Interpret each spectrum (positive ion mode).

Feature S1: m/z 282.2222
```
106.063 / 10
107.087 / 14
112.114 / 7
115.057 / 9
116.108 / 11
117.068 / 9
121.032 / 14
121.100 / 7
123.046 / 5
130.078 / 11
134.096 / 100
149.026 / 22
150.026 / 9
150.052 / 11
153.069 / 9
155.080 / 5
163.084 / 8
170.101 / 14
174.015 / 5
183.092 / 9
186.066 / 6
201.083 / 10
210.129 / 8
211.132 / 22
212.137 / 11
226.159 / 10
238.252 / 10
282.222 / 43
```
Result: Likely formula C20H27N ([M+H]+, ion C20H28N+). RT = 8.1 min

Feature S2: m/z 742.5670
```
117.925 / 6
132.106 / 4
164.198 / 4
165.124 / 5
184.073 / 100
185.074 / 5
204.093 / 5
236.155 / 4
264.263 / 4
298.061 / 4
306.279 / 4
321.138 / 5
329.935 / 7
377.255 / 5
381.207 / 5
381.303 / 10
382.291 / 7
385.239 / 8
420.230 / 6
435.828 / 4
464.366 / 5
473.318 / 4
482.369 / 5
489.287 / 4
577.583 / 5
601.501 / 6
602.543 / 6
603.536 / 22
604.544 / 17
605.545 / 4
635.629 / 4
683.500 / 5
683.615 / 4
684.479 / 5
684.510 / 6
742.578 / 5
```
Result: Tentative composition C40H82NNaO7P+. This ion alone may not settle the call. (p = 0.58). RT = 8.3 min.
Peak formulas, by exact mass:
- 165.124 C9H18NaO+
- 306.279 C20H36NO+
- 382.291 C20H41NNaO4+
- 603.536 C39H71O4+
- 604.544 C35H75NO4P+
- 683.500 C37H73NaO7P+
- 742.578 C40H82NNaO7P+ (precursor)

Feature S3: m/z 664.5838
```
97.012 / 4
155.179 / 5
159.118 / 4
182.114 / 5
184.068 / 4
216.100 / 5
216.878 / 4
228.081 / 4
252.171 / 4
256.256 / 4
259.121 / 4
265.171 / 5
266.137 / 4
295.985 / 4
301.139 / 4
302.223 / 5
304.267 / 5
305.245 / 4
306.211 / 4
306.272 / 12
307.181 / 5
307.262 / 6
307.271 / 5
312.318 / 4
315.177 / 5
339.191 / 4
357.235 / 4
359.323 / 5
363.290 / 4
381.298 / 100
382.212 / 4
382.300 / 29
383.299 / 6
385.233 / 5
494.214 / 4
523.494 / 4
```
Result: Tentative composition C39H79NNaO5+. This ion alone may not settle the call. (p = 0.81). RT = 8.4 min.
Peak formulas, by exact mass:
- 155.179 C11H23+
- 182.114 C8H17NNaO2+
- 363.290 C23H39O3+
- 381.298 C21H42NaO4+

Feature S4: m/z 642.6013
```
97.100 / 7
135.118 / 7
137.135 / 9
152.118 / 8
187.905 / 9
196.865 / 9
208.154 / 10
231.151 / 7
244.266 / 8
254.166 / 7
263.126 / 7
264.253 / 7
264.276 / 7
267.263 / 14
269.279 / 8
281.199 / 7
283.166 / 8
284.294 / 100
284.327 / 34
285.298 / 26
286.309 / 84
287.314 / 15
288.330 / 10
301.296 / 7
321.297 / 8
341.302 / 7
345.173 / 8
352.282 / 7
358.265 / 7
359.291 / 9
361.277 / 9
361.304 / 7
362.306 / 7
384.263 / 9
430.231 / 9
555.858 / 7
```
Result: Tentative composition C39H80NO5+. (p = 0.85). RT = 8.4 min.
Peak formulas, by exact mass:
- 135.118 C10H15+
- 208.154 C9H22NO4+
- 284.294 C18H38NO+
- 286.309 C18H40NO+
- 341.302 C21H41O3+

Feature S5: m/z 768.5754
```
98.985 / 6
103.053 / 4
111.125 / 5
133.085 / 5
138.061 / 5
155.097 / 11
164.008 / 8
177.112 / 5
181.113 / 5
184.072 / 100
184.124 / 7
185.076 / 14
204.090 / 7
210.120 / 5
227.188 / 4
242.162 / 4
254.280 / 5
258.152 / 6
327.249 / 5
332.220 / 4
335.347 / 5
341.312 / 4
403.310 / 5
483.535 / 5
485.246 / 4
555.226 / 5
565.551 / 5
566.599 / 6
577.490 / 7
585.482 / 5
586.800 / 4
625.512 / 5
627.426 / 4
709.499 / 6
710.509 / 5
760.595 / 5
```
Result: Tentative composition C40H83NO10P+. (p = 0.59). RT = 8.5 min.
Peak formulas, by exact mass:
- 184.072 C5H15NO4P+
- 332.220 C20H30NO3+
- 565.551 C37H73O3+
- 625.512 C34H74O7P+
- 627.426 C31H64O10P+
- 709.499 C37H74O10P+

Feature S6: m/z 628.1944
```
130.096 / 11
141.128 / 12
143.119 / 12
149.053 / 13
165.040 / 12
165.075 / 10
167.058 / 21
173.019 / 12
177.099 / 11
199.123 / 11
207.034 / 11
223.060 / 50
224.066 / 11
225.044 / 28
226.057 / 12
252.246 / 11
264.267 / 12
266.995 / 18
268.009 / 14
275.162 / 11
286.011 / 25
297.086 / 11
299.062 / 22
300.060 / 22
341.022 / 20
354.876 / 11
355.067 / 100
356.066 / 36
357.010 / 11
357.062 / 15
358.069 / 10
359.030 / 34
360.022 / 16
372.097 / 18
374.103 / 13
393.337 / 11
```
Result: Likely siloxane background ion. A better scan would help confirm this. (p = 0.93). RT = 8.8 min

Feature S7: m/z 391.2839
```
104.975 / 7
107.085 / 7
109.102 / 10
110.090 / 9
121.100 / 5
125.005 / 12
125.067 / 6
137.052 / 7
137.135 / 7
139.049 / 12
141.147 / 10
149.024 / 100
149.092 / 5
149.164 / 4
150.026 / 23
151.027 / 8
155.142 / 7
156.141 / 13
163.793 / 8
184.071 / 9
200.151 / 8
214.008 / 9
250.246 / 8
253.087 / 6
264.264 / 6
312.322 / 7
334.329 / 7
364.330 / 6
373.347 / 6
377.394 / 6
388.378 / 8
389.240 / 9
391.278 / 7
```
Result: Likely formula C24H38O4 ([M+H]+, ion C24H39O4+). (p = 0.80). RT = 9.0 min.
Peak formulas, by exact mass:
- 107.085 C8H11+
- 109.102 C8H13+
- 149.024 C8H5O3+
- 155.142 C10H19O+

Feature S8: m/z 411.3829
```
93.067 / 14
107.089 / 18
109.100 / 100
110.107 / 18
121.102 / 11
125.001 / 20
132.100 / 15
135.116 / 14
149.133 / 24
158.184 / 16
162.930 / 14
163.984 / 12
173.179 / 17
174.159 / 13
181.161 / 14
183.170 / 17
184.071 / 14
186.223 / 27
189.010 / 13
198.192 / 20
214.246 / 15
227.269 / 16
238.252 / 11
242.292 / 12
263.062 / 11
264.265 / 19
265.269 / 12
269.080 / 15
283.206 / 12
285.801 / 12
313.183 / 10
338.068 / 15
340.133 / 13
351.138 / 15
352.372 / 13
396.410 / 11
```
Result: Tentative composition C26H51O3+. RT = 9.1 min

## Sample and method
Organism listed for the study: Pseudomonas aeruginosa group
Acquired on: maXis
Sample: material: sputum culture in artificial CF medium; health: cystic fibrosis; setting: pH 5
Study: WinCF pH Experiments
